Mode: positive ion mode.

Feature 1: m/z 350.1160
298.114 = 12, 160.044 = 21, 147.034 = 15, 136.092 = 13, 130.069 = 12 <C6H12NS+>, 129.103 = 11 <C6H13N2O+>, 120.081 = 25 <C8H10N+>, 118.066 = 12 <C8H8N+>, 114.040 = 22, 112.090 = 17, 110.076 = 32, 108.075 = 12, 106.067 = 100 <C4H12NS+>, 79.061 = 10
Assignment: [M+H]+ of C16H19N3O4S; a weak lead is Ampicillin, CC1(C)SC2C(NC(=O)C(N)c3ccccc3)C(=O)N2C1C(=O)O or something close to it. Estimated probability 0.58. It comes off at 3.1 min.
Chance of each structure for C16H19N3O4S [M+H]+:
58% Ampicillin, CC1(C)SC2C(NC(=O)C(N)c3ccccc3)C(=O)N2C1C(=O)O
42% not listed

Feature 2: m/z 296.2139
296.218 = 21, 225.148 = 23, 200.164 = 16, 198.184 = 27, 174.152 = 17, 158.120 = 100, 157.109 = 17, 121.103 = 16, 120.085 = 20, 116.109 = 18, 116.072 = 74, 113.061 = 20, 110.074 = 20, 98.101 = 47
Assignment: No formula scored well. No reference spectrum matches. It comes off at 3.1 min.

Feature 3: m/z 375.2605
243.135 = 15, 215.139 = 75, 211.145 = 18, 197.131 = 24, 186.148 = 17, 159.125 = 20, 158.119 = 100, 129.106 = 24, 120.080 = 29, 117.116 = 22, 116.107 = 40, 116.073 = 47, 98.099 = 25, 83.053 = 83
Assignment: Fragments with one fitting formula: 120.080 C8H10N+. Commonly read as 120.080 (phenylalanine immonium), though other structures fit. No formula scored well. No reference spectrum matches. It comes off at 3.4 min.

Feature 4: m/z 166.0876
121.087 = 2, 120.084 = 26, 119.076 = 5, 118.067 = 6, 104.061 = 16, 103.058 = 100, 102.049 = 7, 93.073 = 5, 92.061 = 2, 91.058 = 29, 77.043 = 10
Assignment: Tentative composition C9H12NO2+. Much of the strong signal is not assigned to this ion. It comes off at 0.6 min.

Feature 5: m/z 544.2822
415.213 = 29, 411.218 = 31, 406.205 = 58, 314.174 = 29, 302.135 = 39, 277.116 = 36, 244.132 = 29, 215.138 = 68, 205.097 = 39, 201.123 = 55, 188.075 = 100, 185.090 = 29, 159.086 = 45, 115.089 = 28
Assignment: No formula scored well. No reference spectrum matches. It comes off at 3.3 min.

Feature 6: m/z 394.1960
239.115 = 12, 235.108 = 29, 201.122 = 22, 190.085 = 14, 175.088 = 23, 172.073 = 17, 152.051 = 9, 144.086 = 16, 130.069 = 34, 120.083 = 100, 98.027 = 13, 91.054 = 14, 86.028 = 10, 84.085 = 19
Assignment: C19H28N3O6+; most likely C19H27N3O6 as [M+H]+. No structure assigned. Much of the strong signal is not assigned to this ion. It comes off at 3.6 min.

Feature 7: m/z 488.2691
357.176 = 26 <C15H25N4O6+>, 313.158 = 25 <C11H25N2O8+>, 245.187 = 68, 245.077 = 100 <C9H13N2O6+>, 244.095 = 54, 243.148 = 31 <C15H19N2O+>, 229.154 = 42 <C11H21N2O3+>, 229.117 = 37 <C10H17N2O4+>, 217.085 = 56 <C13H13O3+>, 215.144 = 32 <C15H19O+>, 201.128 = 51 <C14H17O+>, 188.072 = 27, 129.104 = 58, 120.084 = 43
Assignment: C21H38N5O8+; most likely C21H37N5O8 as [M+H]+. No structure assigned. This scan alone may not settle the call. Estimated probability 0.78. It comes off at 3.4 min.

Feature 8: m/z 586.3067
325.176 = 4 <C16H25N2O5+>, 245.077 = 31 <C9H13N2O6+>, 244.172 = 16, 243.171 = 100 <C12H23N2O3+>, 229.119 = 5 <C10H17N2O4+>, 217.081 = 15 <C8H13N2O5+>, 215.142 = 7 <C15H19O+>, 211.149 = 5 <C16H19+>, 199.073 = 10, 146.123 = 4, 143.116 = 4, 136.079 = 4, 129.102 = 5 <C6H13N2O+>, 120.082 = 5
Assignment: Tentative composition C26H44N5O10+. Estimated probability 0.67. It comes off at 3.8 min.

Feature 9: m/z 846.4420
844.911 = 9, 807.994 = 12, 631.588 = 11, 613.813 = 10, 464.266 = 10 <C25H38NO7+>, 437.196 = 100 <C26H29O6+>, 415.210 = 33 <C24H31O6+>, 373.096 = 9, 324.326 = 9 <C21H42NO+>, 308.207 = 10 <C14H30NO6+>, 281.140 = 17, 166.074 = 9, 135.080 = 23 <C9H11O+>, 119.088 = 69
Assignment: Tentative composition C48H64NO12+. Another ion of the same compound would help confirm this. Estimated probability 0.74. It comes off at 6.0 min.

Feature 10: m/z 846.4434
438.206 = 3, 437.191 = 55, 432.242 = 3, 417.221 = 5 <C31H29O+>, 416.213 = 30, 415.211 = 100 <C24H31O6+>, 295.120 = 4, 282.139 = 4, 281.139 = 25 <C15H21O5+>, 147.066 = 4 <C6H11O4+>, 135.081 = 14 <C9H11O+>, 129.058 = 3, 120.091 = 7, 119.088 = 72
Assignment: [2M+NH4]+ of C24H30O6; a weak lead is Austinoneol, C=C1C2(C)CC3=C(C)C4(C=CC(=O)OC4(C)C)CCC3(C)C1(C(=O)OC)C(=O)C2O or something close to it. Another ion of the same compound would help confirm this. Estimated probability 0.51. It comes off at 6.1 min.

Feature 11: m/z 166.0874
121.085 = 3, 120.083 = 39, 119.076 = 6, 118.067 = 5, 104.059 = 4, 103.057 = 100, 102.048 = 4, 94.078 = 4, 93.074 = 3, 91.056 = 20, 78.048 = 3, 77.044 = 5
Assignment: Tentative composition C9H12NO2+. Much of the strong signal is not assigned to this ion. It comes off at 0.4 min.

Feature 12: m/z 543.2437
525.230 = 28 <C27H33N4O7+ (loss of H2O)>, 378.159 = 26 <C25H20N3O+>, 299.169 = 24, 277.118 = 69 <C14H17N2O4+>, 267.136 = 100, 249.124 = 67 <C13H17N2O3+>, 242.151 = 24, 229.154 = 45 <C11H21N2O3+>, 215.135 = 25, 201.124 = 26 <C9H17N2O3+>, 188.073 = 31, 166.086 = 46 <C9H12NO2+>, 129.100 = 22, 120.085 = 75
Assignment: Tentative composition C27H35N4O8+. Estimated probability 0.59. It comes off at 3.5 min.

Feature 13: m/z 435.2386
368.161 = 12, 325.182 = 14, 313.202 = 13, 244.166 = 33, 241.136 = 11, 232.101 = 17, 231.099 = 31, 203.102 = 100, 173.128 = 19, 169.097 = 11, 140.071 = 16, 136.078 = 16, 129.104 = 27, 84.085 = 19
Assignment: Fragments with one fitting formula: 140.071 C7H10NO2+. No formula scored well. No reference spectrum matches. It comes off at 2.8 min.

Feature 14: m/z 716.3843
716.383 = 100 <precursor>, 714.408 = 12, 714.362 = 11, 713.361 = 11, 643.273 = 10, 609.328 = 8 <C26H49N4O12+>, 514.254 = 9, 500.306 = 9, 472.290 = 8, 466.765 = 8, 415.255 = 11, 389.181 = 11, 258.110 = 8, 187.111 = 9 <C13H15O+>
Assignment: Tentative composition C31H54N7O12+. This scan alone may not settle the call. Estimated probability 0.73. It comes off at 3.4 min.

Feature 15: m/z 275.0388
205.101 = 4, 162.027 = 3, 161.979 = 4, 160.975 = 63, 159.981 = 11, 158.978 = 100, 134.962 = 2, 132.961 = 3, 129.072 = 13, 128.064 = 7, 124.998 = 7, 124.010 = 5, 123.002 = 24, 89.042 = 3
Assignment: Tentative composition C16H13Cl2+. This scan alone may not settle the call. Much of the strong signal is not assigned to this ion. It comes off at 4.9 min.

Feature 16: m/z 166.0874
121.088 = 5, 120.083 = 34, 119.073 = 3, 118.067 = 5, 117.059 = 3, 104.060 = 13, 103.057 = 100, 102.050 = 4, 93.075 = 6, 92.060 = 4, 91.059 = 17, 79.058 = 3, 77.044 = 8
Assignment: Tentative composition C9H12NO2+. Much of the strong signal is not assigned to this ion. It comes off at 0.5 min.

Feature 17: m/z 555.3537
555.354 = 100 <precursor>, 553.321 = 6, 546.841 = 4, 497.368 = 4, 496.360 = 12, 351.210 = 4, 297.162 = 4, 229.155 = 5 <C11H21N2O3+>, 218.150 = 14 <C9H20N3O3+>, 155.081 = 4 <C7H11N2O2+>, 147.116 = 15 <C11H15+>, 130.090 = 3, 129.103 = 9 <C6H13N2O+>, 120.082 = 4
Assignment: Tentative composition C26H47N6O7+. This spectrum alone may not be enough to confirm it. Estimated probability 0.65. It comes off at 3.6 min.

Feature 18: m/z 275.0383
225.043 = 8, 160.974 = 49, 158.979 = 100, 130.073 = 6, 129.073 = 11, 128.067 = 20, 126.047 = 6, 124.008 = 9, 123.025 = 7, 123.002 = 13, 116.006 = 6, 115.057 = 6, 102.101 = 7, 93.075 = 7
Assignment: Tentative composition C16H13Cl2+. This scan alone may not settle the call. Much of the strong signal is not assigned to this ion. It comes off at 4.7 min.

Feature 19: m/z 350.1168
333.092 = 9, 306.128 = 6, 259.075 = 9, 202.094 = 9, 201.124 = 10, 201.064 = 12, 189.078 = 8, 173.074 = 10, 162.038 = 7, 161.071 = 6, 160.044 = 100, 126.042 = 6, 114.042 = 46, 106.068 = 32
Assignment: Tentative composition C16H20N3O4S+. Much of the strong signal is not assigned to this ion. It comes off at 4.4 min.

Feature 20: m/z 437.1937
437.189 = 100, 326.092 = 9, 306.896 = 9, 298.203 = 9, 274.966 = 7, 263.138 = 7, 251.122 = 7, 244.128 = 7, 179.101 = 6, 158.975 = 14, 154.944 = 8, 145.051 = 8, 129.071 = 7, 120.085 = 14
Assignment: Tentative composition C24H30NaO6+. This scan alone may not settle the call. It comes off at 5.9 min.

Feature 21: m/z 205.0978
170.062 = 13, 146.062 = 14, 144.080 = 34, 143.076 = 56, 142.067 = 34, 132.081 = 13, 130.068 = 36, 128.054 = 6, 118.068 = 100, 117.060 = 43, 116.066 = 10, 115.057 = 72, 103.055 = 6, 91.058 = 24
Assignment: Composition C11H13N2O2+; not identified further. This scan alone may not settle the call. Much of the strong signal is not assigned to this ion. It comes off at 0.7 min.

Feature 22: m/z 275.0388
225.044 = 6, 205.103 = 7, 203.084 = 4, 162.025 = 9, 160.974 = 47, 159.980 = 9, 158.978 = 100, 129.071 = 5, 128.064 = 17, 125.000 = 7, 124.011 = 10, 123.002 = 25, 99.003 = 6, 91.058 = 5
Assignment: Tentative composition C16H13Cl2+. This scan alone may not settle the call. Much of the strong signal is not assigned to this ion. It comes off at 4.8 min.

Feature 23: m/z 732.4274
732.422 = 12 <precursor>, 562.322 = 26, 485.261 = 8, 484.266 = 9, 427.236 = 10, 416.259 = 17, 415.254 = 100, 332.162 = 13, 298.180 = 11, 280.166 = 11 <C14H22N3O3+>, 185.090 = 12, 171.114 = 11, 167.082 = 11 <C8H11N2O2+>, 120.083 = 30
Assignment: C36H58N7O9+; most likely C36H57N7O9 as [M+H]+. No structure assigned. This scan alone may not settle the call. Estimated probability 0.86. It comes off at 4.1 min.

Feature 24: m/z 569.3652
555.385 = 16, 470.260 = 19 <C21H36N5O7+ (loss of C6H13N)>, 440.324 = 14, 355.231 = 11, 342.201 = 18 <C16H28N3O5+>, 341.246 = 11, 242.150 = 22 <C11H20N3O3+>, 230.156 = 19, 229.155 = 100 <C11H21N2O3+>, 229.121 = 31, 228.171 = 12 <C11H22N3O2+>, 214.153 = 12, 201.123 = 45 <C9H17N2O3+>, 129.105 = 17
Assignment: Tentative composition C27H49N6O7+. This scan alone may not settle the call. Estimated probability 0.80. It comes off at 4.6 min.

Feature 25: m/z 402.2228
373.233 = 21, 254.163 = 32 <C16H20N3+>, 240.132 = 28 <C11H18N3O3+>, 215.143 = 23 <C15H19O+>, 203.100 = 27, 201.123 = 30 <C9H17N2O3+>, 187.144 = 55 <C9H19N2O2+>, 187.082 = 17, 185.165 = 19 <C10H21N2O+>, 174.132 = 17, 173.129 = 100 <C8H17N2O2+>, 155.084 = 22, 120.083 = 18, 115.089 = 17
Assignment: Tentative composition C18H32N3O7+. This scan alone may not settle the call. Estimated probability 0.81. It comes off at 3.4 min.

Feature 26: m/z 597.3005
517.103 = 7, 500.893 = 8, 417.286 = 7 <C22H41O7+>, 338.276 = 26, 337.272 = 100 <C21H37O3+>, 335.065 = 7, 263.239 = 12, 246.244 = 8, 245.231 = 8, 225.123 = 8 <C9H22O4P+>, 153.132 = 10, 125.096 = 9 <C8H13O+>, 123.123 = 12, 109.106 = 9
Assignment: Tentative composition C27H50O12P+. Likely class: Glycerophospholipids. Estimated probability 0.59. It comes off at 6.2 min.

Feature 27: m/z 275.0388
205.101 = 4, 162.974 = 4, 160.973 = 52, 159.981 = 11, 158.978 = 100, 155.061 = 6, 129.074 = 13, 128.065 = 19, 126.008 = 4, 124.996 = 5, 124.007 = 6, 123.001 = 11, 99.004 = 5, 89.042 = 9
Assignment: Tentative composition C16H13Cl2+. This scan alone may not settle the call. Much of the strong signal is not assigned to this ion. It comes off at 4.8 min.

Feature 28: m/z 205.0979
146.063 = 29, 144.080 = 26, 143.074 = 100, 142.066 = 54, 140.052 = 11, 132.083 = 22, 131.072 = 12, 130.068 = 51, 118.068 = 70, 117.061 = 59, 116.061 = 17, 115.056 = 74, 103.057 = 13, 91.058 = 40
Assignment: Tentative composition C11H13N2O2+. This scan alone may not settle the call. Much of the strong signal is not assigned to this ion. It comes off at 0.6 min.

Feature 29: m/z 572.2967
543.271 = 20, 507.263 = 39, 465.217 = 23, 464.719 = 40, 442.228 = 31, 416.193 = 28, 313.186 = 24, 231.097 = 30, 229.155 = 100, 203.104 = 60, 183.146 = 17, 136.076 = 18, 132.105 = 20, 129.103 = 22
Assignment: Fragments with one fitting formula: 129.103 C6H13N2O+. No formula scored well. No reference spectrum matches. It comes off at 3.1 min.

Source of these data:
Organism: Homo sapiens
Acquired on: maXis
Study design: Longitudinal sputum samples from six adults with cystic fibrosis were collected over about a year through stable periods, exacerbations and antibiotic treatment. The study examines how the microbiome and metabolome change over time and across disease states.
Extract: ethyl acetate and methanol
Method: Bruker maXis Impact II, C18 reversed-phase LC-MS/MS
Clinical group: cystic fibrosis
Material: sputum
Project: Longitudinal CF Sputum Samples
